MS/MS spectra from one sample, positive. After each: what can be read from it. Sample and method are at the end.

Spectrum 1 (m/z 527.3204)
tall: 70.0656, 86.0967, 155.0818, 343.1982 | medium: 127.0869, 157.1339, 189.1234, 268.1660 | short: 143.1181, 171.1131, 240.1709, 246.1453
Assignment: Likely formula C24H42N6O7 ([M+H]+, ion C24H43N6O7+). Likely class: Polypeptides. RT = 264 s.
Peak formulas, by exact mass: 343.1982 C15H27N4O5+ | 268.1660 C13H22N3O3+ | 246.1453 C10H20N3O4+ | 240.1709 C12H22N3O2+ | 189.1234 C8H17N2O3+ | 171.1131 C8H15N2O2+ | 157.1339 C8H17N2O+ | 155.0818 C7H11N2O2+ | 143.1181 C7H15N2O+ | 127.0869 C6H11N2O+ | 86.0967 C5H12N+ | 70.0656 C4H8N+

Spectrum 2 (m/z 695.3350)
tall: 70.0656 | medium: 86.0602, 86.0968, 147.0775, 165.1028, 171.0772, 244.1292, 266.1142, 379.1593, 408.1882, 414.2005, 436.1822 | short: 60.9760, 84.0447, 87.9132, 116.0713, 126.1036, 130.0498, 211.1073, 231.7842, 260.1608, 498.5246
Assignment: Ion formula probably C30H47N8O11+. RT = 258 s.
Peak formulas, by exact mass: 379.1593 C14H25N3O9+• | 266.1142 C12H16N3O4+ | 260.1608 C11H22N3O4+ | 244.1292 C10H18N3O4+ | 211.1073 C10H15N2O3+ | 171.0772 C7H11N2O3+ | 165.1028 C9H13N2O+ | 147.0775 C5H11N2O3+ | 130.0498 C5H8NO3+ | 126.1036 C6H12N3+ | 116.0713 C5H10NO2+ | 86.0968 C5H12N+ | 86.0602 C4H8NO+ | 84.0447 C4H6NO+ | 70.0656 C4H8N+

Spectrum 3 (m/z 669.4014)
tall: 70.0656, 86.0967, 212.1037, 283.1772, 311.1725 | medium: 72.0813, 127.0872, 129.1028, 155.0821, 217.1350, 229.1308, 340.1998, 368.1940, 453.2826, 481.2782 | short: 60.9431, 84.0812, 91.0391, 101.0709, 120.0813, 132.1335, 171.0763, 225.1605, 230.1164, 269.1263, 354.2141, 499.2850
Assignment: Ion formula probably C31H54N7O9+. What was isolated is the M+1 isotope of that ion. RT = 268 s

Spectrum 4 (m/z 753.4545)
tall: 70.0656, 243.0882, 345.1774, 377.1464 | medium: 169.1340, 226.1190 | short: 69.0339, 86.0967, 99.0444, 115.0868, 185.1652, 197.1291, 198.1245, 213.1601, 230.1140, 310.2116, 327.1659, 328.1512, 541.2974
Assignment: Likely formula C35H60N8O10 ([M+H]+, ion C35H61N8O10+). This scan alone may not settle the call. RT = 264 s.
Peak formulas, by exact mass: 541.2974 C24H41N6O8+ | 345.1774 C14H25N4O6+ | 328.1512 C14H22N3O6+ | 243.0882 C12H11N4O2+ | 230.1140 C9H16N3O4+ | 226.1190 C10H16N3O3+ | 213.1601 C11H21N2O2+ | 198.1245 C9H16N3O2+ | 197.1291 C10H17N2O2+ | 185.1652 C10H21N2O+ | 169.1340 C9H17N2O+ | 115.0868 C5H11N2O+ | 99.0444 C5H7O2+ | 86.0967 C5H12N+ | 70.0656 C4H8N+ | 69.0339 C4H5O+

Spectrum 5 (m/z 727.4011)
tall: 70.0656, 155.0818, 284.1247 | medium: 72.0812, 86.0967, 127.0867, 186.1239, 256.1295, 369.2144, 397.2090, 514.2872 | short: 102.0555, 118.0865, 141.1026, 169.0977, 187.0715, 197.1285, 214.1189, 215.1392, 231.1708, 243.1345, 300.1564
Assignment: Ion formula probably C32H55N8O11+. RT = 269 s.
Peak formulas, by exact mass: 514.2872 C23H40N5O8+ | 284.1247 C12H18N3O5+ | 256.1295 C11H18N3O4+ | 243.1345 C11H19N2O4+ | 231.1708 C11H23N2O3+ | 215.1392 C10H19N2O3+ | 214.1189 C9H16N3O3+ | 197.1285 C10H17N2O2+ | 187.0715 C7H11N2O4+ | 186.1239 C8H16N3O2+ | 169.0977 C8H13N2O2+ | 155.0818 C7H11N2O2+ | 141.1026 C7H13N2O+ | 127.0867 C6H11N2O+ | 118.0865 C5H12NO2+ | 102.0555 C4H8NO2+ | 86.0967 C5H12N+ | 72.0812 C4H10N+ | 70.0656 C4H8N+

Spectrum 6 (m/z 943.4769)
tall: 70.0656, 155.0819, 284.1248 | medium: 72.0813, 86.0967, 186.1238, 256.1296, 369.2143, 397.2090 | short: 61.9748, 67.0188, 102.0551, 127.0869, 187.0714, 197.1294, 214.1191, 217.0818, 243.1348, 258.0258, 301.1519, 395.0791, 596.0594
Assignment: Likely formula C40H66N10O16 ([M+H]+, ion C40H67N10O16+). RT = 252 s.
Peak formulas, by exact mass: 284.1248 C12H18N3O5+ | 256.1296 C11H18N3O4+ | 217.0818 C8H13N2O5+ | 214.1191 C9H16N3O3+ | 197.1294 C10H17N2O2+ | 187.0714 C7H11N2O4+ | 186.1238 C8H16N3O2+ | 155.0819 C7H11N2O2+ | 127.0869 C6H11N2O+ | 102.0551 C4H8NO2+ | 86.0967 C5H12N+ | 72.0813 C4H10N+ | 70.0656 C4H8N+ | 67.0188 C4H3O+

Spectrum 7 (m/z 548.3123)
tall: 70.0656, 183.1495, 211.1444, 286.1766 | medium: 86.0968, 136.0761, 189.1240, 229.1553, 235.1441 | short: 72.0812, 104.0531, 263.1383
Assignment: Low-mass fragments fit 136.0761 C8H10NO+, 86.0968 C5H12N+, 72.0812 C4H10N+, 70.0656 C4H8N+. Possible markers: 136.0761 (tyrosine immonium), 70.0656 (proline immonium). RT = 247 s

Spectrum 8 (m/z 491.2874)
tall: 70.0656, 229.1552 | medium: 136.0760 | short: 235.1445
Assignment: Ion formula probably C25H39N4O6+. RT = 260 s.
Peak formulas, by exact mass: 235.1445 C13H19N2O2+ | 229.1552 C11H21N2O3+ | 136.0760 C8H10NO+ | 70.0656 C4H8N+

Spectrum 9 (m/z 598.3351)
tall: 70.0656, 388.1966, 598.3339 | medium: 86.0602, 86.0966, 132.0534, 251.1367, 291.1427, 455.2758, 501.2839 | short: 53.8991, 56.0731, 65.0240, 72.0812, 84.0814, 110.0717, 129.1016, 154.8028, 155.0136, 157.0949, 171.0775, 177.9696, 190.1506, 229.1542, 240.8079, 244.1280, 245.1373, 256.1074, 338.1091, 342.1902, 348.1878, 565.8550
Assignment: Likely formula C28H45N7O6 ([M+Na]+, ion C28H45N7NaO6+). RT = 251 s.
Peak formulas, by exact mass: 598.3339 C28H45N7NaO6+ precursor | 501.2839 C25H37N6O5+ (loss of C3H8NNaO) | 455.2758 C22H36N6NaO3+ | 388.1966 C17H27N5NaO4+ | 348.1878 C13H26N5O6+ | 338.1091 C13H16N5O6+ | 251.1367 C11H20N2NaO3+ | 229.1542 C11H21N2O3+ | 157.0949 C5H14N2NaO2+ | 132.0534 C5H7N3Na+ | 129.1016 C6H13N2O+ | 110.0717 C5H8N3+ | 86.0966 C5H12N+ | 86.0602 C4H8NO+ | 84.0814 C5H10N+ | 72.0812 C4H10N+ | 70.0656 C4H8N+ | 65.0240 CH5O3+
Possible structures for C28H45N7O6 [M+Na]+ (probability): CC(C)CC(NC(=O)C1CCCN1C(=O)C(CC(C)C)NC(=O)C(N)Cc1cnc[nH]1)C(=O)N1CCCC1C(=O)O: 8% | CCC(C)C(NC(=O)C1CCCN1C(=O)C(NC(=O)C(N)Cc1cnc[nH]1)C(C)CC)C(=O)N1CCCC1C(=O)O (in silico): 4% | other: 88%

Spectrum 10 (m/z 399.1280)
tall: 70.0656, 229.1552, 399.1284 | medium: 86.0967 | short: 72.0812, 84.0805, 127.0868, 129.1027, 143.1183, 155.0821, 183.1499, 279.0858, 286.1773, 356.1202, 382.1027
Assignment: Likely Riboflavin, Cc1cc2nc3c(=O)[nH]c(=O)nc-3n(CC(O)C(O)C(O)CO)c2cc1C (C17H20N4O6, [M+Na]+). Likely class: Pteridines and derivatives. RT = 262 s.
Peak formulas, by exact mass: 399.1284 C17H20N4NaO6+ precursor | 382.1027 C17H17N3NaO6+ (loss of NH3) | 279.0858 C13H12N4NaO2+ | 155.0821 C7H11N2O2+ | 143.1183 C7H15N2O+ | 129.1027 C6H13N2O+ | 127.0868 C6H11N2O+ | 86.0967 C5H12N+ | 84.0805 C5H10N+ | 72.0812 C4H10N+ | 70.0656 C4H8N+
Possible structures for C17H20N4O6 [M+Na]+ (probability): Riboflavin, Cc1cc2nc3c(=O)[nH]c(=O)nc-3n(CC(O)C(O)C(O)CO)c2cc1C: 89% | other: 11%

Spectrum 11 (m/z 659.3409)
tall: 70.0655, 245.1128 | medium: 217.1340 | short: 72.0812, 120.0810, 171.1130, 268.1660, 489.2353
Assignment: Tentatively CC(NC(=O)C(N)C(C)C)C(=O)N1CCCC1C(=O)NC(Cc1ccccc1)C(=O)N1CCCC1C(=O)NC(CCC(=O)O)C(=O)O or a related isomer (C32H46N6O9, [M+H]+). Likely class: Carboxylic acids and derivatives. RT = 274 s.
Peak formulas, by exact mass: 489.2353 C24H33N4O7+ | 268.1660 C13H22N3O3+ | 245.1128 C10H17N2O5+ | 217.1340 C13H17N2O+ | 171.1130 C8H15N2O2+ | 120.0810 C8H10N+ | 72.0812 C4H10N+ | 70.0655 C4H8N+
Possible structures for C32H46N6O9 [M+H]+ (probability): CC(NC(=O)C(N)C(C)C)C(=O)N1CCCC1C(=O)NC(Cc1ccccc1)C(=O)N1CCCC1C(=O)NC(CCC(=O)O)C(=O)O: 65% | other: 35%

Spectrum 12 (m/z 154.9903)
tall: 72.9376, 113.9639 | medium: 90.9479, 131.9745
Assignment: Reads as inorganic or metal-containing ion. RT = 258 s

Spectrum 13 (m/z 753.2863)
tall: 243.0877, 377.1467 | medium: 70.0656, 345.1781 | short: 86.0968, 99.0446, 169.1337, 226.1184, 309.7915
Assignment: Possibly a dimer of the ion at 377.1467. Low-mass fragments fit 169.1337 C9H17N2O+, 99.0446 C5H7O2+, 70.0656 C4H8N+. Possible markers: 70.0656 (proline immonium). RT = 265 s

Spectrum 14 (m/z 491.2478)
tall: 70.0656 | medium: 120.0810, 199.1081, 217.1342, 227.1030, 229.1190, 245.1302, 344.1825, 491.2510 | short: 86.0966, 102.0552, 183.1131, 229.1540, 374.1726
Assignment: Low-mass fragments fit 120.0810 C8H10N+, 102.0552 C4H8NO2+, 86.0966 C5H12N+, 70.0656 C4H8N+. Possible markers: 120.0810 (phenylalanine immonium), 70.0656 (proline immonium). RT = 274 s

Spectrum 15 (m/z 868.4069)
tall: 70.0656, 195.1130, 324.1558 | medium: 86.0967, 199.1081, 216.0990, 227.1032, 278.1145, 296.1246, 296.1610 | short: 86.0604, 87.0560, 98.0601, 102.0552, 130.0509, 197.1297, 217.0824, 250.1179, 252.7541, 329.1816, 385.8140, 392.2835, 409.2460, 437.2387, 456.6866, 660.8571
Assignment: Likely formula C37H57N9O15 ([M+H]+, ion C37H58N9O15+). Likely class: Polypeptides. RT = 277 s.
Peak formulas, by exact mass: 437.2387 C20H37O10+ | 324.1558 C15H22N3O5+ | 296.1610 C14H22N3O4+ | 296.1246 C13H18N3O5+ | 227.1032 C10H15N2O4+ | 217.0824 C8H13N2O5+ | 199.1081 C9H15N2O3+ | 197.1297 C10H17N2O2+ | 195.1130 C10H15N2O2+ | 130.0509 C5H8NO3+ | 102.0552 C4H8NO2+ | 98.0601 C5H8NO+ | 87.0560 C3H7N2O+ | 86.0967 C5H12N+ | 86.0604 C4H8NO+ | 70.0656 C4H8N+

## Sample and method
Source: E. coli strain K12
MS platform: Q Exactive
Study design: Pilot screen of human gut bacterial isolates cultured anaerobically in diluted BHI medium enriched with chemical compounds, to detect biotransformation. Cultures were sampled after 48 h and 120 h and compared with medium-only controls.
Extract: methanol-water (1:1)
Setting: anaerobic culture
Method: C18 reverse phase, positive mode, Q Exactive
Time: 48 h
Medium: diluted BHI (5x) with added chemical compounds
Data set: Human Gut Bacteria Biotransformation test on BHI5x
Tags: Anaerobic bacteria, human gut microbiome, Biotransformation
